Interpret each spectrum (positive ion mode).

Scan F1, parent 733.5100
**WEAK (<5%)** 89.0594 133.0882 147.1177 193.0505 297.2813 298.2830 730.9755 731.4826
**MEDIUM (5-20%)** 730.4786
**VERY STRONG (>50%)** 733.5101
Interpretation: Small ions: 89.0594 C4H9O2+. Retention 5.9 min.

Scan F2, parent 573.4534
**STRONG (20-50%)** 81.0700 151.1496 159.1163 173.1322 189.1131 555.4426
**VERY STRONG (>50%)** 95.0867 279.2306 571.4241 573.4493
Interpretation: Neutral losses: H2O to 555.4426. Small ions: 173.1322 C13H17+, 159.1163 C12H15+, 81.0700 C6H9+. Retention 6.8 min.

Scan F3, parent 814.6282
**WEAK (<5%)** 121.0993 143.0856 341.3338 798.6270
**MEDIUM (5-20%)** 89.0600 [C4H9O2+] 133.0853 [C6H13O3+] 340.3309 797.5932
**STRONG (20-50%)** 814.6260 [C42H88NO13+ (precursor)]
**VERY STRONG (>50%)** 339.3262 [C22H43O2+]
Interpretation: C42H88NO13+; most likely C42H84O13 as [M+NH4]+. No structure assigned. Retention 6.8 min.
Candidates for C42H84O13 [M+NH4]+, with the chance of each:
CCCCCCCCCCCCCCCCCCCC(=O)OCCOCCOCCOCCOCCOCCOCCOCCOCCOCCOCCO (in silico) (19%)
not listed (81%)

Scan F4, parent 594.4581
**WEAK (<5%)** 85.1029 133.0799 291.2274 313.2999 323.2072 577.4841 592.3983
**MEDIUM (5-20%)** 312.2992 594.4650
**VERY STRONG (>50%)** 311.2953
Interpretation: No annotation. Retention 6.9 min.

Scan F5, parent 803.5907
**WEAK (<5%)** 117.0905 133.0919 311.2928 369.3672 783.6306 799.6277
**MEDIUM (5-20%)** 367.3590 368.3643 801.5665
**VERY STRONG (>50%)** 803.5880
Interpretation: No annotation. Retention 7.5 min.

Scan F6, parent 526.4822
**MEDIUM (5-20%)** 237.2424 254.2504 478.4609 [C31H60NO2+ loss of CH4O2] 491.4619 509.4749
**STRONG (20-50%)** 224.2363 [C15H30N+] 264.2689 [C18H34N+] 490.4661 508.4774
**VERY STRONG (>50%)** 236.2373 [C16H30N+]
Interpretation: Ion formula C32H64NO4+; adduct and structure open. A better scan would help confirm this. Retention 7.8 min.

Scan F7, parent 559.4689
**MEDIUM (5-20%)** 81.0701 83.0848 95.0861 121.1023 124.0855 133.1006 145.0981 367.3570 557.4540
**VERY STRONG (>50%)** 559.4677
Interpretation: Best ion formula, uncertain: C34H64NaO4+. Retention 7.9 min.

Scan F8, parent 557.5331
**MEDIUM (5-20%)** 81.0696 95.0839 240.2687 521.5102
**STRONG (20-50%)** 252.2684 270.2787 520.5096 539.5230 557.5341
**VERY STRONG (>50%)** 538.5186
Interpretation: Tentatively the lipid Cer 34:0;O3 (C34H69NO4, [M+H]+). What was isolated is the M+1 isotope of that ion. Retention 8.1 min.

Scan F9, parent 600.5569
**MEDIUM (5-20%)** 252.2724 300.2858 301.2939
**STRONG (20-50%)** 264.2683 [C18H34N+] 564.5331 [C36H70NO3+ loss of 2 H2O]
**VERY STRONG (>50%)** 98.9837 282.2805 582.5438 [C36H72NO4+ loss of H2O] 583.5498 600.5551 [C36H74NO5+ (precursor)]
Interpretation: C36H74NO5+; most likely C36H73NO5 as [M+H]+. No structure assigned. Retention 8.6 min.

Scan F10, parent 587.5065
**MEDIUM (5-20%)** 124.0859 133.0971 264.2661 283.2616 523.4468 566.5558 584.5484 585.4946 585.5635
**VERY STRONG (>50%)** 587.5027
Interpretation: Best ion formula, uncertain: C38H67O4+. A better scan would help confirm this. Retention 8.9 min.

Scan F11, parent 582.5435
**MEDIUM (5-20%)** 81.0716 95.0829 236.2366 [C16H30N+] 566.5367
**STRONG (20-50%)** 252.2645 265.2726 282.2783 [C18H36NO+] 546.5222 [C36H68NO2+ loss of 2 H2O] 564.5302
**VERY STRONG (>50%)** 264.2670 [C18H34N+]
Interpretation: C36H72NO4+; most likely C36H71NO4 as [M+H]+. No structure assigned. Likely class: Sphingolipids. Retention 9.1 min.

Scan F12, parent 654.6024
**MEDIUM (5-20%)** 225.2383 236.2381 [C16H30N+] 600.5798 618.5858
**STRONG (20-50%)** 254.2477 [C16H32NO+] 272.2584 [C16H34NO2+] 282.2769
**VERY STRONG (>50%)** 636.5901 [C40H78NO4+ loss of H2O] 637.5890 654.6043 [C40H80NO5+ (precursor)]
Interpretation: Tentatively the lipid Cer 40:1;O4 (C40H79NO5, [M+H]+). Retention 9.3 min.

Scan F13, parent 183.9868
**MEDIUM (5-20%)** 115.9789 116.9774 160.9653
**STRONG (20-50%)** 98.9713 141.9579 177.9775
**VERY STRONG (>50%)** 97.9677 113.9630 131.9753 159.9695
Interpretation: Reads as inorganic or metal-containing ion. Retention 11.2 min.

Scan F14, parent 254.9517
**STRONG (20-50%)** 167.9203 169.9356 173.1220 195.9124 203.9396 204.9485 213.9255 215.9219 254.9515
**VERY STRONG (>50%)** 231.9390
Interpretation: Reads as inorganic or metal-containing ion. Retention 13.0 min.

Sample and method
Source: Homo sapiens
Instrument: maXis
Preparation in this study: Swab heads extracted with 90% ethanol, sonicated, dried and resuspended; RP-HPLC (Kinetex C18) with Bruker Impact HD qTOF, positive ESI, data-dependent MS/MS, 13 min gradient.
Extract: 90% ethanol
Method: RP C18 LC-MS/MS positive, maXis qTOF
Material: feces (swab extract)
Project: AMG 500 antibiotics 09222016
Accession: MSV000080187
